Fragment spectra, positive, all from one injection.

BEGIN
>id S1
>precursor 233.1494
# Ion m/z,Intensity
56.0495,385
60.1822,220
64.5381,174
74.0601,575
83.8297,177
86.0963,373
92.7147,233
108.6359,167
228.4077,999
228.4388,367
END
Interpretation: Likely formula C10H20N2O4 ([M+H]+, ion C10H21N2O4+). Much of the strong signal is not assigned to this ion. Eluted at 977 s. CE 50.

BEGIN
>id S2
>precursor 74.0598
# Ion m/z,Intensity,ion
46.0650,49,C2H8N+ (CO lost)
56.0494,999,C3H6N+ (H2O lost)
57.0333,474,C3H5O+ (NH3 lost)
74.0599,963,C3H8NO+ precursor
END
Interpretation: Likely formula C3H7NO ([M+H]+, ion C3H8NO+). Eluted at 980 s. CE 50.
Possible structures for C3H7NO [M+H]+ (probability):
Aminoacetone, CC(=O)CN: 39%
Propanamide, CCC(N)=O: 9%
2-aminoprop-2-en-1-ol, C=C(N)CO: 3%
none of these: 49%

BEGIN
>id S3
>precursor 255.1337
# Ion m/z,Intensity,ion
84.0806,999,C5H10N+ (C7H9NO4 lost)
86.0964,215,C5H12N+ (C7H7NO4 lost)
126.0545,297,C6H8NO2+ (C6H11NO2 lost)
130.0862,203,C6H12NO2+ (C6H7NO2 lost)
158.1182,99,C8H16NO2+ (C4H3NO2 lost)
210.1135,109,
255.1359,109,C12H19N2O4+ precursor
END
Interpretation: Likely formula C12H18N2O4 ([M+H]+, ion C12H19N2O4+). Eluted at 979 s. CE 50.
Possible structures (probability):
NC(CCCC[n+]1cc(O)cc(CO)c1)C(=O)O as [M]+: 12%
Pyridosine, Cc1cc(=O)c(O)cn1CCCCC(N)C(=O)O as [M+H]+: 10%
Cc1c(O)c(=O)ccn1CCCCC(N)C(=O)O as [M+H]+: 4%
none of these: 74%

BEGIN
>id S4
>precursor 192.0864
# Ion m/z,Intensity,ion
56.0495,980,C3H6N+ (C4H8O5 lost)
57.0335,999,C3H5O+ (C4H9NO4 lost)
101.2967,737,
END
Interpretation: The ion is C7H14NO5+. Eluted at 982 s. CE 50.

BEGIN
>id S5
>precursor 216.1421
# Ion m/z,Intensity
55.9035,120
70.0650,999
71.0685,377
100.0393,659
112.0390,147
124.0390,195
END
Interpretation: Likely formula C10H18N2O3 ([M+H]+, ion C10H19N2O3+). Class: Carboxylic acids and derivatives. The selected precursor is its M+1 isotope peak. The spectrum may be mixed. Eluted at 975 s. CE 50.

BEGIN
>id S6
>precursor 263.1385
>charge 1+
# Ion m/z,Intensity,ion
60.4554,53,
70.0650,999,C4H8N+ (C10H11NO3 lost)
96.5231,41,
108.9579,41,
228.4098,222,
257.6060,38,
END
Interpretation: Likely formula C14H18N2O3 ([M+H]+, ion C14H19N2O3+). This scan alone may not settle the call. Eluted at 980 s. CE 50.

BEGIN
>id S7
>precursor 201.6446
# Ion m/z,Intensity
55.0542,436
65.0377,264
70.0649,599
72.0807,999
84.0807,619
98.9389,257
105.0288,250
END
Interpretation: No formula scored well. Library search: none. Eluted at 979 s. CE 50.

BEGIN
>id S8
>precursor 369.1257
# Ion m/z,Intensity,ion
56.3291,49,
84.0806,999,C5H10N+
129.1021,102,C6H13N2O+
153.2575,52,
228.4246,273,
283.9945,51,
END
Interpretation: Likely formula C12H24N4O5S2 ([M+H]+, ion C12H25N4O5S2+). This scan alone may not settle the call. Eluted at 975 s. CE 50.
Possible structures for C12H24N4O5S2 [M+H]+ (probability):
NCCCCC(N)C(=O)NC(CSSCC(N)C(=O)O)C(=O)O (in silico): 17%
none of these: 83%

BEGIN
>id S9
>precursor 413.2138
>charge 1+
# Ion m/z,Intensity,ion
83.0601,95,C4H7N2+
84.0807,191,C5H10N+
96.9370,64,
110.0710,999,C5H8N3+
129.1024,85,C6H13N2O+
140.8196,60,
192.8402,58,
239.1158,70,
267.2012,62,
END
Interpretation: Tentatively NCCCCC(NC(=O)C(N)Cc1cnc[nH]1)C(=O)NC(CCC(=O)O)C(=O)O or a related isomer (C17H28N6O6, [M+H]+). Class: Polypeptides. Eluted at 975 s. CE 50.
Possible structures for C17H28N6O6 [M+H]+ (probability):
NCCCCC(NC(=O)C(N)Cc1cnc[nH]1)C(=O)NC(CCC(=O)O)C(=O)O: 58%
none of these: 42%

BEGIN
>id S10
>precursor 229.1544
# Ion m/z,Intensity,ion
70.0650,999,C4H8N+ (C7H13NO3 lost)
84.0807,72,C5H10N+ (C6H11NO3 lost)
229.1548,24,C11H21N2O3+ precursor
END
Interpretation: Likely formula C11H20N2O3 ([M+H]+, ion C11H21N2O3+). Eluted at 981 s. CE 50.
Possible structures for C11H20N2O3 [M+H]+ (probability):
Pro-ile, CCC(C)C(NC(=O)C1CCCN1)C(=O)O: 10%
none of these: 90%

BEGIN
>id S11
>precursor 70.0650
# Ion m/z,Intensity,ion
41.0384,7,C3H5+ (CH3N lost)
43.0541,11,C3H7+ (HCN lost)
68.0494,9,
70.0650,999,C4H8N+ precursor
END
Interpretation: The ion is C4H8N+. Eluted at 976 s. CE 50.

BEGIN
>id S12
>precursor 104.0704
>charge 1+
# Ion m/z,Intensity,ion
56.0493,999,C3H6N+ (CH4O2 lost)
57.0336,47,C3H5O+ (CH5NO lost)
58.0649,70,C3H8N+ (CH2O2 lost)
61.0105,515,
74.0601,40,C3H8NO+ (CH2O lost)
83.8649,26,
87.0439,55,C4H7O2+ (NH3 lost)
91.0594,30,
104.0707,69,C4H10NO2+ precursor
END
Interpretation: Likely formula C4H9NO2 ([M+H]+, ion C4H10NO2+). Eluted at 981 s. CE 50.
Possible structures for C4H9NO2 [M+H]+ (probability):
(3-aminooxetan-3-yl)methanol, NC1(CO)COC1: 11%
none of these: 89%

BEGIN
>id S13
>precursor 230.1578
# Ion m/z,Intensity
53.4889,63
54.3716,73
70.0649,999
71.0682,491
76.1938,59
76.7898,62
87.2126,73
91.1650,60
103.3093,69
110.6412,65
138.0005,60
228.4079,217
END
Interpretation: The ion is C11H21N2O3+. The selected precursor is its M+1 isotope peak. Eluted at 982 s. CE 50.

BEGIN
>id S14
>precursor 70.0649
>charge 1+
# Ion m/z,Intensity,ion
41.0384,5,C3H5+ (CH3N lost)
43.0541,15,C3H7+ (HCN lost)
68.0493,8,
70.0650,999,C4H8N+ precursor
END
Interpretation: The ion is C4H8N+. Eluted at 980 s. CE 50.

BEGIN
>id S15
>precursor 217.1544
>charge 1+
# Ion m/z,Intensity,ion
55.0541,221,C4H7+ (C6H14N2O3 lost)
70.0651,286,C4H8N+ (C6H13NO3 lost)
72.0806,999,C4H10N+ (C6H11NO3 lost)
84.0808,113,C5H10N+ (C5H11NO3 lost)
114.9475,131,
139.1690,131,
END
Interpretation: Likely formula C10H20N2O3 ([M+H]+, ion C10H21N2O3+). Eluted at 976 s. CE 50.
Possible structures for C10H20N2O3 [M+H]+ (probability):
Valylvaline, CC(C)C(N)C(=O)NC(C(=O)O)C(C)C: 12%
none of these: 88%

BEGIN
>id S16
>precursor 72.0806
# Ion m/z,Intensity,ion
55.0541,893,C4H7+ (NH3 lost)
57.0572,134,
72.0806,999,C4H10N+ precursor
END
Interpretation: The ion is C4H10N+. May be an in-source fragment. Eluted at 976 s. CE 50.

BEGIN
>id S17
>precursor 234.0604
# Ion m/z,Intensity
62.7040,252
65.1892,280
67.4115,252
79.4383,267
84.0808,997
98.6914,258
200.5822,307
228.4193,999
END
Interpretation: Tentative composition C8H12NO7+. This scan alone may not settle the call. Much of the strong signal is not assigned to this ion. The spectrum may be mixed. Eluted at 981 s. CE 50.

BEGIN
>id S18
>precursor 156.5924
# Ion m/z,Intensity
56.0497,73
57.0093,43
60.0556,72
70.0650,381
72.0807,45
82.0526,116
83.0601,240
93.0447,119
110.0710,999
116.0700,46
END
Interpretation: No formula scored well. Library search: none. Eluted at 982 s. CE 50.

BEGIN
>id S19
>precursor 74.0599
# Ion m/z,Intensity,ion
46.0651,53,C2H8N+ (CO lost)
56.0494,999,C3H6N+ (H2O lost)
57.0334,451,C3H5O+ (NH3 lost)
74.0598,907,C3H8NO+ precursor
END
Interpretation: Likely formula C3H7NO ([M+H]+, ion C3H8NO+). Eluted at 976 s. CE 50.
Possible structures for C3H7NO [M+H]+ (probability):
Aminoacetone, CC(=O)CN: 39%
Propanamide, CCC(N)=O: 9%
2-aminoprop-2-en-1-ol, C=C(N)CO: 3%
none of these: 49%

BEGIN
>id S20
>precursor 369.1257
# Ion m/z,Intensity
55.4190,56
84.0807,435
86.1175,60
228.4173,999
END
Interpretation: Tentative composition C12H25N4O5S2+. This scan alone may not settle the call. Much of the strong signal is not assigned to this ion. Eluted at 981 s. CE 50.

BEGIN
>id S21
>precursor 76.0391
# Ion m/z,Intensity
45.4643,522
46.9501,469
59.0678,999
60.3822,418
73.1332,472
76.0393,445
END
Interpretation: Tentative composition C2H6NO2+. This scan alone may not settle the call. Much of the strong signal is not assigned to this ion. Eluted at 977 s. CE 50.

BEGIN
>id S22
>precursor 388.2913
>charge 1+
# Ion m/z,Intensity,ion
84.0806,999,C5H10N+
101.1070,32,
129.1019,152,C6H13N2O+
260.1968,32,
END
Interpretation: Likely formula C18H37N5O4 ([M+H]+, ion C18H38N5O4+). Eluted at 980 s. CE 50.
Possible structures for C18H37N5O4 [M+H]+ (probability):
lysylleucyllysine, CC(C)CC(NC(=O)C(N)CCCCN)C(=O)NC(CCCCN)C(=O)O: 13%
leucyllysyllysine, CC(C)CC(N)C(=O)NC(CCCCN)C(=O)NC(CCCCN)C(=O)O: 4%
lysylisoleucyllysine, CCC(C)C(NC(=O)C(N)CCCCN)C(=O)NC(CCCCN)C(=O)O: 4%
none of these: 79%

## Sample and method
Species: Escherichia coli
Acquired on: Thermo Orbitrap Exploris 240
Sample: dose: 4x MIC; strain: clinical isolate; time: 4 h; material: culture supernatant
Title: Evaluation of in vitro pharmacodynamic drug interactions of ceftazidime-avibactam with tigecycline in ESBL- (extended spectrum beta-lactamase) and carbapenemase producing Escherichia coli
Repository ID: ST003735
